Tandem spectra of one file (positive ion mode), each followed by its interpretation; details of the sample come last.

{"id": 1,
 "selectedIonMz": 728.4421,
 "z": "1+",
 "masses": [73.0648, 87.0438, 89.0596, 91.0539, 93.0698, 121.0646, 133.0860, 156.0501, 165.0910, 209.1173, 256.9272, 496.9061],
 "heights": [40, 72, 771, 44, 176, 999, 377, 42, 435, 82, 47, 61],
 "assignment": ["C4H9O+", "C4H7O2+", "C4H9O2+", "C7H7+", "C7H9+", "C8H9O+", "C6H13O3+", "C3H10NO6+", "C10H13O2+", "C12H17O3+", "", ""]}
Annotation: Tentatively OCCOCCOCCOCCOCCOCCOCCOCCOCCOCCOCCOCCOCCOCCOc1ccccc1 (C34H62O15, [M+NH4]+). (p = 0.63). tR 407 s.
Structure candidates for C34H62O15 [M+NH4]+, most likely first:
0.63 OCCOCCOCCOCCOCCOCCOCCOCCOCCOCCOCCOCCOCCOCCOc1ccccc1
0.37 something else

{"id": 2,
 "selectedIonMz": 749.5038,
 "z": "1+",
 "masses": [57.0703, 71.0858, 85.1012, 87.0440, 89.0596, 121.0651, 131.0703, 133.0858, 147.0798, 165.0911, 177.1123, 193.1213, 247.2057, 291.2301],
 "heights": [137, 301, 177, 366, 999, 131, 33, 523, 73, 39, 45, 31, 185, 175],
 "assignment": ["C4H9+", "C5H11+", "C6H13+", "C4H7O2+", "C4H9O2+", "C8H9O+", "", "C6H13O3+", "C10H11O+", "", "C8H17O4+", "", "C17H27O+", ""]}
Annotation: Tentatively CCCCCCCCCc1ccc(OCCOCCOCCOCCOCCOCCOCCOCCOCCOCCOCCOCCO)cc1 (C39H72O13, [M+H]+). (p = 0.64). tR 408 s.
Structure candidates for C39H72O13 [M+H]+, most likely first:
0.64 CCCCCCCCCc1ccc(OCCOCCOCCOCCOCCOCCOCCOCCOCCOCCOCCOCCO)cc1
0.36 something else

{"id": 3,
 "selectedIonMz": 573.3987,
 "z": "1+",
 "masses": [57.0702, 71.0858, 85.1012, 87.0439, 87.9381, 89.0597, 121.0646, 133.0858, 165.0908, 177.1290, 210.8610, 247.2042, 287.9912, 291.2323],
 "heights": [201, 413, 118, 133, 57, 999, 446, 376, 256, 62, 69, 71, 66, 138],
 "assignment": ["C4H9+", "C5H11+", "C6H13+", "C4H7O2+", "", "", "C8H9O+", "", "C10H13O2+", "", "", "", "", "C19H31O2+"]}
Annotation: Tentatively CCCCCCCCCc1ccc(OCCOCCOCCOCCOCCOCCOCCOCCO)cc1 or a related isomer (C31H56O9, [M+H]+). (p = 0.53). tR 408 s.
Structure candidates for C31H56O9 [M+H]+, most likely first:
0.36 CCCCCCCCCc1ccc(OCCOCCOCCOCCOCCOCCOCCOCCO)cc1
0.04 CCCCCCC(C)(C)c1ccc(OCCOCCOCCOCCOCCOCCOCCOCCO)cc1
0.03 CCCCC(CCCC)c1ccc(OCCOCCOCCOCCOCCOCCOCCOCCO)cc1
0.57 something else

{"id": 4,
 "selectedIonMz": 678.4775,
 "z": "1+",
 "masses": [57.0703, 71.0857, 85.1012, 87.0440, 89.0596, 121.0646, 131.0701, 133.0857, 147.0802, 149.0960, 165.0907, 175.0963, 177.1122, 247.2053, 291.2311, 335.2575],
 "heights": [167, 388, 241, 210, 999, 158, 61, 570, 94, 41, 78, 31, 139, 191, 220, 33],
 "assignment": ["C4H9+", "C5H11+", "C6H13+", "C4H7O2+", "C4H9O2+", "C8H9O+", "C6H11O3+", "C6H13O3+", "C10H11O+", "C10H13O+", "C10H13O2+", "", "C8H17O4+", "C17H27O+", "C19H31O2+", ""]}
Annotation: Tentatively CCCCCCCCCc1ccc(OCCOCCOCCOCCOCCOCCOCCOCCOCCOCCO)cc1 or a related isomer (C35H64O11, [M+NH4]+). (p = 0.52). tR 408 s.
Structure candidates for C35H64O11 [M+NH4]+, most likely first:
0.18 CCCCCCCCCc1ccc(OCCOCCOCCOCCOCCOCCOCCOCCOCCOCCO)cc1
0.14 CCCCCCC(C)(C)c1ccc(OCCOCCOCCOCCOCCOCCOCCOCCOCCOCCO)cc1
0.06 CC(C)CC(C)CC(C)c1ccc(OCCOCCOCCOCCOCCOCCOCCOCCOCCOCCO)cc1
0.62 something else

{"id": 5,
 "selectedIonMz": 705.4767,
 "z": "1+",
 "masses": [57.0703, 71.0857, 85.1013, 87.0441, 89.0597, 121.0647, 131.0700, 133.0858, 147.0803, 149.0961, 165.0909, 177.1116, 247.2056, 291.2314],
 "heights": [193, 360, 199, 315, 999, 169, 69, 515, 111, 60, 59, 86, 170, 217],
 "assignment": ["C4H9+", "C5H11+", "C6H13+", "C4H7O2+", "C4H9O2+", "C8H9O+", "C6H11O3+", "C6H13O3+", "C10H11O+", "C10H13O+", "C10H13O2+", "C8H17O4+", "C17H27O+", "C19H31O2+"]}
Annotation: Tentatively CCCCCCCCCc1ccc(OCCOCCOCCOCCOCCOCCOCCOCCOCCOCCOCCO)cc1 or a related isomer (C37H68O12, [M+H]+). Likely class: Phenol ethers. (p = 0.52). tR 409 s.
Structure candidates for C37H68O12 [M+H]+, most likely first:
0.30 CCCCCCCCCc1ccc(OCCOCCOCCOCCOCCOCCOCCOCCOCCOCCOCCO)cc1
0.70 something else

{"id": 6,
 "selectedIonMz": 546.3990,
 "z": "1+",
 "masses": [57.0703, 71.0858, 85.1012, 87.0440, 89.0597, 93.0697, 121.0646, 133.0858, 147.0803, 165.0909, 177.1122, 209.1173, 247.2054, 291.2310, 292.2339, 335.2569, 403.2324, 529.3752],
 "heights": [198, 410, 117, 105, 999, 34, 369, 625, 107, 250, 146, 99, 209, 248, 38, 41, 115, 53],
 "assignment": ["C4H9+", "C5H11+", "C6H13+", "C4H7O2+", "", "", "C8H9O+", "", "C10H11O+", "C10H13O2+", "", "C12H17O3+", "C17H27O+", "C19H31O2+", "", "", "C20H35O8+ (loss of C9H21N)", ""]}
Annotation: Tentatively CCCCCCCCCc1ccc(OCCOCCOCCOCCOCCOCCOCCO)cc1 or a related isomer (C29H52O8, [M+NH4]+). (p = 0.52). tR 409 s.
Structure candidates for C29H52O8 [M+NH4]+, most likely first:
0.22 CCCCCCCCCc1ccc(OCCOCCOCCOCCOCCOCCOCCO)cc1
0.18 CCCCCCC(C)(C)c1ccc(OCCOCCOCCOCCOCCOCCOCCO)cc1
0.60 something else

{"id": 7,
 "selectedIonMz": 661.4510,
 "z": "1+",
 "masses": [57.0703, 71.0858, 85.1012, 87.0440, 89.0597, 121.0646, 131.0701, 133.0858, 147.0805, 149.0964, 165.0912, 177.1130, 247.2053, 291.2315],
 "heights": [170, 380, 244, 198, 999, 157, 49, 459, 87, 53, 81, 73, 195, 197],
 "assignment": ["C4H9+", "C5H11+", "C6H13+", "C4H7O2+", "C4H9O2+", "C8H9O+", "C6H11O3+", "C6H13O3+", "C10H11O+", "C10H13O+", "C10H13O2+", "C8H17O4+", "C17H27O+", "C19H31O2+"]}
Annotation: Tentatively CCCCCCCCCc1ccc(OCCOCCOCCOCCOCCOCCOCCOCCOCCOCCO)cc1 or a related isomer (C35H64O11, [M+H]+). (p = 0.52). tR 410 s.
Structure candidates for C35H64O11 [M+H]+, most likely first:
0.33 CCCCCCCCCc1ccc(OCCOCCOCCOCCOCCOCCOCCOCCOCCOCCO)cc1
0.08 CC(C)CC(C)CC(C)c1ccc(OCCOCCOCCOCCOCCOCCOCCOCCOCCOCCO)cc1
0.06 CC(C)C(C)CC(C)(C)c1ccc(OCCOCCOCCOCCOCCOCCOCCOCCOCCOCCO)cc1
0.04 CCCCCCC(C)(C)c1ccc(OCCOCCOCCOCCOCCOCCOCCOCCOCCOCCO)cc1
0.03 CCCCCCCCCc1ccccc1OCCOCCOCCOCCOCCOCCOCCOCCOCCOCCO
0.46 something else

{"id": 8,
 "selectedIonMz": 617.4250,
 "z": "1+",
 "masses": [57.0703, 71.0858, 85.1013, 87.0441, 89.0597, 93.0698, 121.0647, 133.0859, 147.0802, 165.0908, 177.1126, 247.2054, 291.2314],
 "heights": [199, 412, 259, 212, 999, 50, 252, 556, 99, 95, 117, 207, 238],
 "assignment": ["C4H9+ from *CCCC", "C5H11+ from *CCCCC", "C6H13+ from *CCCCCC", "C4H7O2+", "C4H9O2+ from *CCOCCO", "C7H9+", "C8H9O+", "C6H13O3+ from *CCOCCOCCO", "C10H11O+", "C10H13O2+", "C8H17O4+ from *CCOCCOCCOCCO", "C17H27O+ from *CCOc1ccc(CCCCCCCCC)cc1", "C19H31O2+ from *CCOCCOc1ccc(CCCCCCCCC)cc1"]}
Annotation: Likely Nonoxynol-9, CCCCCCCCCc1ccc(OCCOCCOCCOCCOCCOCCOCCOCCOCCO)cc1 (C33H60O10, [M+H]+). Likely class: Phenol ethers. (p = 0.75). tR 410 s.
Structure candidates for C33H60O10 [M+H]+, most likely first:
0.75 Nonoxynol-9, CCCCCCCCCc1ccc(OCCOCCOCCOCCOCCOCCOCCOCCOCCO)cc1
0.04 CCC(C)CC(C)(CC)c1ccc(OCCOCCOCCOCCOCCOCCOCCOCCOCCO)cc1
0.21 something else

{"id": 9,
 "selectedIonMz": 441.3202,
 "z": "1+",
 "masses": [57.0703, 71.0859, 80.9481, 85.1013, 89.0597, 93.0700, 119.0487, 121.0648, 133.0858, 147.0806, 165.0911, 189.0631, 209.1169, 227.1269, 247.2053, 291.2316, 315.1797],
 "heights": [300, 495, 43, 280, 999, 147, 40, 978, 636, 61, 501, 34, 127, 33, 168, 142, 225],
 "assignment": ["C4H9+", "C5H11+", "", "C6H13+", "", "C7H9+", "", "C8H9O+", "", "C10H11O+", "C10H13O2+", "", "C12H17O3+", "", "C17H27O+ (loss of C8H18O5)", "C19H31O2+ (loss of C6H14O4)", "C16H27O6+ (loss of C9H18)"]}
Annotation: Tentatively CCCCCCCCCc1ccc(OCCOCCOCCOCCOCCO)cc1 or a related isomer (C25H44O6, [M+H]+). (p = 0.52). tR 412 s.
Structure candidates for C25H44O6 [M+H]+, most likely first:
0.28 CCCCCCCCCc1ccc(OCCOCCOCCOCCOCCO)cc1
0.14 CCCCCCC(C)(C)c1ccc(OCCOCCOCCOCCOCCO)cc1
0.58 something else

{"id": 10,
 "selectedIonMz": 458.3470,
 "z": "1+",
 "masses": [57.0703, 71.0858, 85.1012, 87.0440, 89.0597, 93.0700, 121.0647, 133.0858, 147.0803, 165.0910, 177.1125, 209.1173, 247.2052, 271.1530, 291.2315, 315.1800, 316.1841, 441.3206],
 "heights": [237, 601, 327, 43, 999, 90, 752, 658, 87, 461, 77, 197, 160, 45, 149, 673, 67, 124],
 "assignment": ["C4H9+", "C5H11+", "C6H13+", "C4H7O2+", "", "C7H9+", "C8H9O+", "", "C10H11O+", "C10H13O2+", "", "C12H17O3+", "C17H27O+", "C14H23O5+ (loss of C11H25NO)", "", "C16H27O6+ (loss of C9H21N)", "", "C25H45O6+ (loss of NH3)"]}
Annotation: Tentatively CCCCCCCCCc1ccc(OCCOCCOCCOCCOCCO)cc1 or a related isomer (C25H44O6, [M+NH4]+). Likely class: Benzene and substituted derivatives. (p = 0.51). tR 413 s.
Structure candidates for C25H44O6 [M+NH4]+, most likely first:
0.28 CCCCCCC(C)(C)c1ccc(OCCOCCOCCOCCOCCO)cc1
0.14 CCCCCCCCCc1ccc(OCCOCCOCCOCCOCCO)cc1
0.58 something else

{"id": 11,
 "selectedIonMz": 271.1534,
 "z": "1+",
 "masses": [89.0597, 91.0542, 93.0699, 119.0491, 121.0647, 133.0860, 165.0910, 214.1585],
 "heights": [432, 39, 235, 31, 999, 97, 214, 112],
 "assignment": ["C4H9O2+ from *CCOCCO", "", "C7H9+ (loss of C7H14O5)", "", "C8H9O+ from *CCOc1ccccc1", "C6H13O3+ from *CCOCCOCCO", "C10H13O2+ from *CCOCCOc1ccccc1", ""]}
Annotation: Likely 2-[2-[2-(2-phenoxyethoxy)ethoxy]ethoxy]ethanol, OCCOCCOCCOCCOc1ccccc1 (C14H22O5, [M+H]+). (p = 0.76). tR 414 s.
Structure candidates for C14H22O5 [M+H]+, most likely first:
0.76 2-[2-[2-(2-phenoxyethoxy)ethoxy]ethoxy]ethanol, OCCOCCOCCOCCOc1ccccc1
0.24 something else

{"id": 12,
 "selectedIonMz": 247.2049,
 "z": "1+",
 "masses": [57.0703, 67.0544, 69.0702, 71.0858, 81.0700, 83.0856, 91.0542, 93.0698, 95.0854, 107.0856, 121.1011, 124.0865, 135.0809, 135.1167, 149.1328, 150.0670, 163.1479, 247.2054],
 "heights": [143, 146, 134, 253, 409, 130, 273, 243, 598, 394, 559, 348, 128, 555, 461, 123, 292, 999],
 "assignment": ["C4H9+ (loss of C13H18O)", "C5H7+ (loss of C12H20O)", "C5H9+ (loss of C12H18O)", "C5H11+ (loss of C12H16O)", "C6H9+ (loss of C11H18O)", "C6H11+ (loss of C11H16O)", "C7H7+ (loss of C10H20O)", "C7H9+ (loss of C10H18O)", "C7H11+ (loss of C10H16O)", "C8H11+ (loss of C9H16O)", "C9H13+ (loss of C8H14O)", "", "C9H11O+ (loss of C8H16)", "C10H15+ (loss of C7H12O)", "C11H17+ (loss of C6H10O)", "", "C12H19+ (loss of C5H8O)", "C17H27O+ (precursor)"]}
Annotation: Ion formula C17H27O+; adduct and structure open. (p = 1.00). tR 414 s.

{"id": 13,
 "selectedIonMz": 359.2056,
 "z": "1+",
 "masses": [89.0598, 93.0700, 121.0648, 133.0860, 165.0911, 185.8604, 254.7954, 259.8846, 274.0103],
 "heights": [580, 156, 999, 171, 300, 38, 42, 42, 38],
 "assignment": ["C4H9O2+", "C7H9+", "C8H9O+", "C6H13O3+", "C10H13O2+ (loss of C8H18O5)", "", "", "", ""]}
Annotation: Tentatively OCCOCCOCCOCCOCCOCCOc1ccccc1 (C18H30O7, [M+H]+). Likely class: Phenol ethers. (p = 0.68). tR 415 s.
Structure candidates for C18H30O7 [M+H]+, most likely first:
0.68 OCCOCCOCCOCCOCCOCCOc1ccccc1
0.32 something else

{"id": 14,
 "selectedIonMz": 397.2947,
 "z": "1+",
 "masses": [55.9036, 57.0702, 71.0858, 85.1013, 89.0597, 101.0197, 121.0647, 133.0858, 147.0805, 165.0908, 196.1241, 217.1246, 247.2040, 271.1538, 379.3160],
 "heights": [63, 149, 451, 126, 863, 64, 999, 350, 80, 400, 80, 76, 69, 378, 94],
 "assignment": ["", "C4H9+", "C5H11+", "C6H13+", "", "", "C8H9O+", "", "C10H11O+", "C10H13O2+", "", "", "", "C14H23O5+ (loss of C9H18)", ""]}
Annotation: Tentatively nonoxynol 4, CCCCCCCCCc1ccc(OCCOCCOCCOCCO)cc1 or a related isomer (C23H40O5, [M+H]+). (p = 0.51). tR 422 s.
Structure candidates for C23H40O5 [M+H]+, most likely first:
0.17 CCCCCCC(C)(C)c1ccc(OCCOCCOCCOCCO)cc1
0.15 nonoxynol 4, CCCCCCCCCc1ccc(OCCOCCOCCOCCO)cc1
0.68 something else

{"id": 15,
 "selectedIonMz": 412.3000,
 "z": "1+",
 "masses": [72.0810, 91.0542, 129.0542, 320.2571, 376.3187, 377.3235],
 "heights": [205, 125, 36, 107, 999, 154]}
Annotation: Fragments with one fitting formula: 91.0542 C7H7+, 72.0810 C4H10N+. tR 461 s.

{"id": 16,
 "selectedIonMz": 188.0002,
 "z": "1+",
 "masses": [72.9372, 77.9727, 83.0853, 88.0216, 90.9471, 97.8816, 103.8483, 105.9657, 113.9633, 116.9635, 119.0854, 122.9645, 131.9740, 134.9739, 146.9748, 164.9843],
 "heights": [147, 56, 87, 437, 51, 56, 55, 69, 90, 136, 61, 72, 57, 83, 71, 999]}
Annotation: Likely inorganic or metal-containing ion. (p = 0.80). tR 466 s.

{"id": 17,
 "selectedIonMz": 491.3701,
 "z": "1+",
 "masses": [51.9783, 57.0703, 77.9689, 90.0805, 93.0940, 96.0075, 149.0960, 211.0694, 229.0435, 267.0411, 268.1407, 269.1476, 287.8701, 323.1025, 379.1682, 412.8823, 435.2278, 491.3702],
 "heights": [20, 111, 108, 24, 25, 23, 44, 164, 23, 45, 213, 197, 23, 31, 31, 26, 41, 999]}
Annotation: Fragments with one fitting formula: 149.0960 C10H13O+, 96.0075 C4H2NO2+, 57.0703 C4H9+. tR 493 s.

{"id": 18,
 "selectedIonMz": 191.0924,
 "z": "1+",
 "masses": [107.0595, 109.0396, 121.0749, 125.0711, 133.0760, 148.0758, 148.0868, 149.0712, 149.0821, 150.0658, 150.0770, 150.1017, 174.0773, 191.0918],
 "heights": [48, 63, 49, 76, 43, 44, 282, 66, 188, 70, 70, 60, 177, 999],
 "assignment": ["C6H7N2+ (loss of C3H4N2O)", "C5H5N2O+ (loss of C4H6N2)", "", "C6H9N2O+ (loss of C3H2N2)", "C8H9N2+ (loss of CH2N2O)", "", "C8H10N3+ (loss of HNCO)", "C8H9N2O+ (loss of CH2N2)", "C7H9N4+ (loss of C2H2O)", "C7H8N3O+ (loss of C2H3N)", "", "", "", "C9H11N4O+ (precursor)"]}
Annotation: Likely formula C9H10N4O ([M+H]+, ion C9H11N4O+). (p = 0.71). tR 704 s.

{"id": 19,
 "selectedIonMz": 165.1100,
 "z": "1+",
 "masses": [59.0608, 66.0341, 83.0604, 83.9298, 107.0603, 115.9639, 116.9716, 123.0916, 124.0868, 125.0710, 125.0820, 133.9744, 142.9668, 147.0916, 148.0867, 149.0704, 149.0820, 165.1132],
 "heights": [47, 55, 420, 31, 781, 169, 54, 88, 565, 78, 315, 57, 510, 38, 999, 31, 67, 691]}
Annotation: Fragments with one fitting formula: 83.0604 C4H7N2+. tR 708 s.

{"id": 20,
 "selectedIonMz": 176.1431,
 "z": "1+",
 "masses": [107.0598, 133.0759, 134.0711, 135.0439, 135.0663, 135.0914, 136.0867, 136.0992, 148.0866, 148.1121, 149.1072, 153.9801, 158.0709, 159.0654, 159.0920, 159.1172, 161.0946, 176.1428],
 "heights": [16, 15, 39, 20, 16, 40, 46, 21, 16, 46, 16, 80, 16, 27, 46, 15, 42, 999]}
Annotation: Best ion formula, uncertain: C12H18N+. tR 708 s.

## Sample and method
Organism or sample type: Homo sapiens
Instrument: Q Exactive
Run details: clinical group: sleep deprivation; extract: methanol-water (4:1); method: C18 positive mode Q Exactive; material: blood plasma; time: Visit2; sampling clock time: 5:20
Project: ONR Primary - Human-Plasma
